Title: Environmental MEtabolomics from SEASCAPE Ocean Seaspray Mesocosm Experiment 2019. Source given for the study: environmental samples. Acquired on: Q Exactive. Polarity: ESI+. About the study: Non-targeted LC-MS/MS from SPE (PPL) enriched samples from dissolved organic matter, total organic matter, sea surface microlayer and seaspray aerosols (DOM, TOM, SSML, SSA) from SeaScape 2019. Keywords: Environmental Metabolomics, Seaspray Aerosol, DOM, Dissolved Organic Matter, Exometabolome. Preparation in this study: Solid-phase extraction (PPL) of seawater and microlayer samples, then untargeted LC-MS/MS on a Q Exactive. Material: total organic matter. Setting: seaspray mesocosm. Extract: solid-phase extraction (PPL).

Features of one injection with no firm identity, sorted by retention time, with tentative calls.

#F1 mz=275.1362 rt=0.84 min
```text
203.092: 2
230.079: 30 <C11H13NNaO3+ (C2H7N lost)>
243.113: 2
275.137: 100 <precursor>
```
Best ion formula, uncertain: C13H20N2NaO3+. A better scan would help confirm this.

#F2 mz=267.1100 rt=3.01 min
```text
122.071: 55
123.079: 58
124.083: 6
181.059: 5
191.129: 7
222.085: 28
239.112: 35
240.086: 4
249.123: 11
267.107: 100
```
By mass alone: 122.071 C6H8N3+.

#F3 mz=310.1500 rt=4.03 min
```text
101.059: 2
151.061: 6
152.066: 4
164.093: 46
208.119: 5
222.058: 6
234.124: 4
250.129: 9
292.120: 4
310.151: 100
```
Neutral losses: C2H4O2 to 250.129, C6H10O4 to 164.093. By mass alone: 164.093 C7H10N5+, 151.061 C6H7N4O+, 101.059 C5H9O2+.

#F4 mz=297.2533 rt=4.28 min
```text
72.081: 27 <C4H10N+>
81.070: 18 <C6H9+>
99.080: 15 <C6H11O+ (C11H22N2O lost)>
109.065: 30 <C7H9O+ (C10H24N2O lost)>
122.071: 54
141.091: 100 <C8H13O2+ (C9H20N2 lost)>
153.102: 8 <C8H13N2O+ (C9H20O lost)>
212.165: 7 <C12H22NO2+ (C5H11N lost)>
226.180: 14 <C13H24NO2+ (C4H9N lost)>
297.256: 14 <precursor>
```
Ion C17H33N2O2+, likely [M+H]+ of C17H32N2O2; structure open.

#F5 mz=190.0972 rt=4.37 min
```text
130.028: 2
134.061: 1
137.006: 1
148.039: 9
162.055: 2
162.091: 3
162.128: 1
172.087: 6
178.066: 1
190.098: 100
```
Best ion formula, uncertain: C10H12N3O+.

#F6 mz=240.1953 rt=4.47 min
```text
69.070: 30 <C5H9+ (C9H17NO2 lost)>
84.081: 5 <C5H10N+ (C9H16O2 lost)>
86.060: 7 <C4H8NO+ (C10H18O lost)>
87.044: 9 <C4H7O2+ (C10H19N lost)>
88.087: 7
104.070: 53 <C4H10NO2+ (C10H16 lost)>
170.118: 6 <C9H16NO2+ (C5H10 lost)>
172.133: 21 <C9H18NO2+ (C5H8 lost)>
222.112: 7
240.195: 100 <precursor>
```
Ion C14H26NO2+, likely [M+H]+ of C14H25NO2; structure open.
Ranked candidates for C14H25NO2 [M+H]+: CC(C)=CCN(CC=C(C)C)CCCC(=O)O (in silico) (0.11); other (0.89)

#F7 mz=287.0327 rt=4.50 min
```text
209.985: 35
227.118: 10
227.996: 32 <C8H6NO5S+ (C2H5NO lost)>
237.980: 21
255.991: 100 <C9H6NO6S+ (CH5N lost)>
269.129: 5
270.007: 9 <C10H8NO6S+ (NH3 lost)>
270.112: 5
```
Best ion formula, uncertain: C10H11N2O6S+.

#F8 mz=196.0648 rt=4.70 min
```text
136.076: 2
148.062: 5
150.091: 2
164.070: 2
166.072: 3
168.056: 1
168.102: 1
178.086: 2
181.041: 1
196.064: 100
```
Ion C7H10N5S+, likely [M+H]+ of C7H9N5S; structure open.

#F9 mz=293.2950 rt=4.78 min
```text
69.070: 24 <C5H9+>
72.081: 63 <C4H10N+>
138.128: 31 <C9H16N+ (C10H21N lost)>
140.144: 22 <C9H18N+ (C10H19N lost)>
154.159: 42 <C10H20N+ (C9H17N lost)>
155.154: 24 <C9H19N2+ (C10H18 lost)>
222.222: 56 <C15H28N+ (C4H9N lost)>
223.217: 23 <C14H27N2+ (C5H10 lost)>
248.128: 26
261.124: 100
```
Composition C19H37N2+; not identified further.

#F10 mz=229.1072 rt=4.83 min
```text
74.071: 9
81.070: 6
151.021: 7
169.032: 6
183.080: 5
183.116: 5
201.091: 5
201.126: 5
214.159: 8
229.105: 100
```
By mass alone: 81.070 C6H9+, 74.071 C2H8N3+.

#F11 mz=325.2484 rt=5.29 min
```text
109.064: 7 <C7H9O+>
114.091: 79 <C6H12NO+>
115.095: 33
127.075: 15 <C7H11O2+ (C11H22N2O lost)>
128.079: 10
131.118: 100 <C6H15N2O+ (C12H18O2 lost)>
132.121: 47
200.184: 9
258.190: 19
280.156: 13
```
Ion C18H33N2O3+, likely [M+H]+ of C18H32N2O3; structure open.

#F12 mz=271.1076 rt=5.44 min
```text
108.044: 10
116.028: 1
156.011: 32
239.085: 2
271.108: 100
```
Best ion formula, uncertain: C15H15N2O3+. This spectrum alone may not be enough to confirm it.

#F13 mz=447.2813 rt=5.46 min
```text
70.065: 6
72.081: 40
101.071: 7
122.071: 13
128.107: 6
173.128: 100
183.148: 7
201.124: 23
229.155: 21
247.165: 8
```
By mass alone: 173.128 C8H17N2O2+, 128.107 C7H14NO+, 122.071 C6H8N3+, 101.071 C4H9N2O+, 72.081 C4H10N+, 70.065 C4H8N+. Formula candidates: C20H39N4O7+ 0.18.

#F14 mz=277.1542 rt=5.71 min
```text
120.081: 100 <C8H10N+ (C7H11NO3 lost)>
164.068: 6
193.050: 10
214.123: 8 <C14H16NO+ (CH5NO2 lost)>
232.133: 12 <C14H18NO2+ (CH3NO lost)>
235.060: 11
245.092: 12
245.128: 10 <C14H17N2O2+ (CH4O lost)>
259.146: 9
277.155: 39 <precursor>
```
Ion C15H21N2O3+, likely [M+H]+ of C15H20N2O3; structure open.

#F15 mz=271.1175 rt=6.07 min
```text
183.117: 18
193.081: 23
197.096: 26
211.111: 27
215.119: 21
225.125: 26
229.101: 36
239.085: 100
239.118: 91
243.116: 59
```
No annotation.

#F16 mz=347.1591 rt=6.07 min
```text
162.079: 5
175.087: 93 <C10H11N2O+ (C8H12O4 lost)>
204.089: 10 <C11H12N2O2+•>
231.077: 7 <C12H11N2O3+ (C6H12O2 lost)>
232.084: 15 <C12H12N2O3+•>
233.092: 100 <C12H13N2O3+ (C6H10O2 lost)>
301.119: 6 <C16H17N2O4+ (C2H6O lost)>
315.100: 5
315.136: 8
329.114: 6
```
Ion C18H23N2O5+, likely [M+H]+ of C18H22N2O5; structure open.

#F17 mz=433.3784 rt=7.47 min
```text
72.081: 15 <C4H10N+>
81.070: 22 <C6H9+>
99.080: 15 <C6H11O+>
109.065: 34 <C7H9O+>
141.091: 100 <C8H13O2+>
170.117: 15 <C9H16NO2+>
212.165: 31 <C12H22NO2+>
345.181: 16
363.191: 13
415.296: 30
```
Best ion formula, uncertain: C27H49N2O2+.

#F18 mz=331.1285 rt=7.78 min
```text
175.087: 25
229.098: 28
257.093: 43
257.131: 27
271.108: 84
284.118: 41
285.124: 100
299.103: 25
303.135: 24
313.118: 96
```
Composition C17H19N2O5+; not identified further.

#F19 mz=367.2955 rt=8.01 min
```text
95.085: 6 <C7H11+>
114.091: 65 <C6H12NO+>
123.117: 12 <C9H15+>
131.118: 100 <C6H15N2O+>
151.112: 9 <C10H15O+>
199.180: 25 <C11H23N2O+ (C10H16O2 lost)>
274.180: 4
299.233: 5 <C16H31N2O3+ (C5H8 lost)>
367.298: 11 <precursor>
```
Best ion formula, uncertain: C21H39N2O3+.

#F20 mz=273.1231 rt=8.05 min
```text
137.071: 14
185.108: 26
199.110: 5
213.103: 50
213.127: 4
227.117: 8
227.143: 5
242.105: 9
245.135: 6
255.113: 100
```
Neutral losses: H2O to 255.113, C2H4O2 to 213.103. By mass alone: 137.071 C7H9N2O+.

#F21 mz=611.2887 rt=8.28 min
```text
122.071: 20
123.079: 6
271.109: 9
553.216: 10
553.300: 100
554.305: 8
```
Composition C25H48NaO15+; not identified further. This ion alone may not settle the call.

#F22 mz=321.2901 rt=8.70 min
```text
69.070: 13 <C5H9+>
98.060: 6 <C5H8NO+>
100.076: 35 <C5H10NO+>
117.102: 100 <C5H13N2O+>
129.102: 17 <C6H13N2O+ (C14H24 lost)>
183.149: 24 <C10H19N2O+ (C10H18 lost)>
185.165: 32 <C10H21N2O+ (C10H16 lost)>
251.212: 10 <C15H27N2O+ (C5H10 lost)>
253.228: 34 <C15H29N2O+ (C5H8 lost)>
321.290: 6 <precursor>
```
Best ion formula, uncertain: C20H37N2O+.

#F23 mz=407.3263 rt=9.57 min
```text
69.070: 8 <C5H9+>
72.081: 9 <C4H10N+>
154.086: 18 <C8H12NO2+>
171.113: 9 <C8H15N2O2+>
186.113: 53 <C9H16NO3+>
203.139: 100 <C9H19N2O3+>
215.139: 12 <C10H19N2O3+ (C14H24 lost)>
269.186: 34 <C14H25N2O3+ (C10H18 lost)>
271.202: 30 <C14H27N2O3+ (C10H16 lost)>
339.264: 20 <C19H35N2O3+ (C5H8 lost)>
```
Best ion formula, uncertain: C24H43N2O3+.

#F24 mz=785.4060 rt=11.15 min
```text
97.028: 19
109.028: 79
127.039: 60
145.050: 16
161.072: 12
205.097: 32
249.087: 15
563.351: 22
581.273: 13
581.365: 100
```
By mass alone: 127.039 C6H7O3+, 109.028 C6H5O2+, 97.028 C5H5O2+.

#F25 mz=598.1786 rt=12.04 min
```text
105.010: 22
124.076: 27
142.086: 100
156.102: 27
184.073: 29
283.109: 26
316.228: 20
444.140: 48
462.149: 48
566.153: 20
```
Neutral losses: CH4O to 566.153. By mass alone: 156.102 C8H14NO2+, 142.086 C7H12NO2+, 124.076 C7H10NO+.

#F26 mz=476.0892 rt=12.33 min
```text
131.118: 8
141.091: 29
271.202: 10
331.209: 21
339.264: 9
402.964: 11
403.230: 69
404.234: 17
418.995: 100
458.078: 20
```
Neutral losses: H2O to 458.078. By mass alone: 141.091 C8H13O2+, 131.118 C6H15N2O+.

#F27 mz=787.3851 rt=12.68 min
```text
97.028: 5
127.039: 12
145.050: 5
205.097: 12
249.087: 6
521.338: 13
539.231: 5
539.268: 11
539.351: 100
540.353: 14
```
By mass alone: 145.050 C6H9O4+, 127.039 C6H7O3+.

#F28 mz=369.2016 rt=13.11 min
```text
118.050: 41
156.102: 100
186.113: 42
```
Formula candidates: C18H29N2O6+ 0.88. Top candidate: [M+H]+ of C18H28N2O6. Assuming C18H29N2O6+: peaks explained: 186.113 C9H16NO3+, 156.102 C8H14NO2+, 118.050 C4H8NO3+.

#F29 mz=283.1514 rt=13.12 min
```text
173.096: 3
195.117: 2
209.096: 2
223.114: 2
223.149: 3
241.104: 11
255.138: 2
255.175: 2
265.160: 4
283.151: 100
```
Probably not a sample metabolite as such: calcium adduct ion, CaC13H27N2S+.

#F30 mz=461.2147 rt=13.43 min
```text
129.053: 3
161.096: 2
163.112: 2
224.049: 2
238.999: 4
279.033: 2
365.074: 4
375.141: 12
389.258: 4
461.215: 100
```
By mass alone: 163.112 C11H15O+.

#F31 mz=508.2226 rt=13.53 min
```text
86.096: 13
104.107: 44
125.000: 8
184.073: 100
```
By mass alone: 104.107 C5H14NO+, 86.096 C5H12N+. Often a marker: 104.107 (choline); isomers are possible.

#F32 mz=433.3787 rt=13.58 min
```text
72.081: 12 <C4H10N+>
81.070: 25 <C6H9+>
84.081: 8 <C5H10N+>
99.080: 16 <C6H11O+>
109.065: 35 <C7H9O+>
138.128: 8 <C9H16N+>
141.091: 100 <C8H13O2+>
154.159: 5 <C10H20N+>
212.164: 30 <C12H22NO2+>
222.221: 13 <C15H28N+>
```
Best ion formula, uncertain: C27H49N2O2+.

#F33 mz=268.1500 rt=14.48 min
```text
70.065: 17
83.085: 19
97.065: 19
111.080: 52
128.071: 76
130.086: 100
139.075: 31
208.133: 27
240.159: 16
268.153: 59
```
Formula candidates: C9H22N3O6+ 0.55. Assuming C9H22N3O6+: fragment formulas: 139.075 C8H11O2+, 130.086 C6H12NO2+, 128.071 C6H10NO2+, 111.080 C7H11O+, 97.065 C6H9O+, 83.085 C6H11+, 70.065 C4H8N+.

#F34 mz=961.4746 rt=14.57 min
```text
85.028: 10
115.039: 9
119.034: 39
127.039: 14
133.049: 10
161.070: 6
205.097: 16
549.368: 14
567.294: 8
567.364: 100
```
By mass alone: 161.070 C9H9N2O+, 133.049 C5H9O4+, 127.039 C6H7O3+, 119.034 C4H7O4+, 115.039 C5H7O3+, 85.028 C4H5O2+.
